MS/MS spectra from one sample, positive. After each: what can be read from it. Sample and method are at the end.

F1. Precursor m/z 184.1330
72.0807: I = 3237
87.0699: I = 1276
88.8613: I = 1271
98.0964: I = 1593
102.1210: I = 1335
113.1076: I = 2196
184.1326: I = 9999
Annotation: Ion formula C10H18NO2+; adduct and structure open. The spectrum may be mixed. RT = 419 s CE 50.

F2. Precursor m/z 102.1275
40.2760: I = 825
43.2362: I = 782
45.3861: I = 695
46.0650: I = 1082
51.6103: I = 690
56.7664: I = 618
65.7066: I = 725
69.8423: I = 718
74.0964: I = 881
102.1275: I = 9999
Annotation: Ion formula C6H16N+; adduct and structure open. A better scan would help confirm this. RT = 419 s CE 50.

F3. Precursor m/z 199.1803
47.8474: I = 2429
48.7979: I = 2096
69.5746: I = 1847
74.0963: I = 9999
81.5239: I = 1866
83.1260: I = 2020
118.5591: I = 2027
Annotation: Ion formula C11H23N2O+; adduct and structure open. A better scan would help confirm this. Much of the strong signal is not assigned to this ion. RT = 419 s CE 50.

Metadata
Organism or sample type: Homo sapiens (uninfected)
Acquired on: Thermo Orbitrap Exploris 240
Material: red blood cells
Health: uninfected
Treatment: vehicle (DMSO)
Time: 8 h
Sample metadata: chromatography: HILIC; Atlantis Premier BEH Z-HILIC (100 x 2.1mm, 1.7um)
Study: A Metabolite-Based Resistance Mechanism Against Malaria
